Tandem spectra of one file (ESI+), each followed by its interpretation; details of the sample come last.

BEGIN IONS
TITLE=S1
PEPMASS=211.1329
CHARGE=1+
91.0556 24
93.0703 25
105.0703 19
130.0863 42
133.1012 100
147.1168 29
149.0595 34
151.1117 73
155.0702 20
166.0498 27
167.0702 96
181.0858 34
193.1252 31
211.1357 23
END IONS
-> Likely Jasmonic acid, CCC=CCC1C(=O)CCC1CC(=O)O (C12H18O3, [M+H]+). It comes off at 213 s.
Chance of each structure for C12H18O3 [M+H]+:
Jasmonic acid, CCC=CCC1C(=O)CCC1CC(=O)O (0.77)
none of these (0.23)
Peak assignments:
93.0703 C7H9+
105.0703 C8H9+
133.1012 C10H13+ (loss of C2H6O3)
147.1168 C11H15+ (loss of CH2O2 + H2O)
149.0595 C9H9O2+ (loss of C3H10O)
151.1117 C10H15O+ (*C1CCC(=O)C1CC=CCC)
155.0702 C8H11O3+ (*CC1C(=O)CCC1CC(=O)O)
167.0702 C9H11O3+ (loss of C3H8)
181.0858 C10H13O3+ (loss of C2H6)
211.1357 C12H19O3+ precursor

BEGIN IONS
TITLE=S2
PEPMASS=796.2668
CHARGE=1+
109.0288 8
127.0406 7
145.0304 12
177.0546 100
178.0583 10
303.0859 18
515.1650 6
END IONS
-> Ion C36H46NO19+, likely [M+NH4]+ of C36H42O19; structure open. Likely class: Carboxylic acids and derivatives. It comes off at 209 s.
Chance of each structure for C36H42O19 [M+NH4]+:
Smilaside a, COc1cc(C=CC(=O)OCC2OC(CO)(OC3OC(COC(C)=O)C(OC(C)=O)C(O)C3O)C(OC(=O)C=Cc3ccc(O)c(OC)c3)C2O)ccc1O (0.13)
COc1cc(C=CC(=O)OCC2OC(CO)(OC3OC(COC(C)=O)C(O)C(O)C3OC(C)=O)C(OC(=O)C=Cc3ccc(O)c(OC)c3)C2O)ccc1O (0.08)
COc1cc(C=CC(=O)OCC2OC(CO)(OC3OC(COC(C)=O)C(O)C(OC(C)=O)C3O)C(OC(=O)C=Cc3ccc(O)c(OC)c3)C2O)ccc1O (0.03)
none of these (0.76)
Peak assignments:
109.0288 C6H5O2+
177.0546 C10H9O3+
303.0859 C16H15O6+

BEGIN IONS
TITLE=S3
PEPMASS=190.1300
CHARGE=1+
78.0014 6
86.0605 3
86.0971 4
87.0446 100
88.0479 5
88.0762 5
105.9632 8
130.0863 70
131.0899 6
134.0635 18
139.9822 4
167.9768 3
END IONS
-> By mass alone: 130.0863 C6H12NO2+. It comes off at 210 s.

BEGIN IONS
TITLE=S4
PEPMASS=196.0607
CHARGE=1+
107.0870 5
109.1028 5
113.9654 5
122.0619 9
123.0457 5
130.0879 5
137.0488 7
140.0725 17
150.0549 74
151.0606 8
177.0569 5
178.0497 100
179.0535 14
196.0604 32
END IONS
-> Best ion formula, uncertain: C9H10NO4+. Another ion of the same compound would help confirm this. It comes off at 214 s.
Peak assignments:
150.0549 C8H8NO2+ (loss of CH2O2)
178.0497 C9H8NO3+ (loss of H2O)
196.0604 C9H10NO4+ precursor

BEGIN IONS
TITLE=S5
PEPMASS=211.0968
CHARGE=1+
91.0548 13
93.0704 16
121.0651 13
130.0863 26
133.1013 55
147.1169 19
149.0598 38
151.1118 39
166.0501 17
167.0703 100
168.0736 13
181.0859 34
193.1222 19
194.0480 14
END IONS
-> Composition C11H15O4+; not identified further. A better scan would help confirm this. It comes off at 212 s.
Peak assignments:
91.0548 C7H7+
93.0704 C7H9+
121.0651 C8H9O+ (loss of C3H6O3)
133.1013 C10H13+ (loss of CH2O4)
149.0598 C9H9O2+ (loss of C2H6O2)
167.0703 C9H11O3+ (loss of C2H4O)
181.0859 C10H13O3+ (loss of CH2O)

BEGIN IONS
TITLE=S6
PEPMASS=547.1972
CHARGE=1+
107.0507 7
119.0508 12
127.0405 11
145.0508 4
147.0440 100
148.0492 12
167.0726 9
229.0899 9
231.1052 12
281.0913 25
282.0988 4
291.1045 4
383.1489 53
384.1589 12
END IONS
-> Best ion formula, uncertain: C31H31O9+. A better scan would help confirm this. It comes off at 213 s.
Peak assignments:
147.0440 C9H7O2+
383.1489 C22H23O6+
384.1589 C22H24O6+•

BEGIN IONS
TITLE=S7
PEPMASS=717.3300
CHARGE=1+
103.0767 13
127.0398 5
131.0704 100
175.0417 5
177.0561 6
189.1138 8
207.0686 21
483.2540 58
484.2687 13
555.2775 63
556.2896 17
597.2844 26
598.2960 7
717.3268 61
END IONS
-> Mass differences fit C6H10O5 to 555.2775. By mass alone: 131.0704 C6H11O3+. It comes off at 206 s.

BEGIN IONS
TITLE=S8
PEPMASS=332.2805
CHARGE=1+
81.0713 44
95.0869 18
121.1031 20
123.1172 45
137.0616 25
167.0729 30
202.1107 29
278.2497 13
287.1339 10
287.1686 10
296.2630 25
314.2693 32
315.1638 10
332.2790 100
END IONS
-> Best ion formula, uncertain: C18H38NO4+. A better scan would help confirm this. It comes off at 208 s.

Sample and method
Sample origin: Zea mays
Acquired on: Q-Exactive
Sample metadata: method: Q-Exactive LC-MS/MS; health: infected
Project: 3D-Maize I
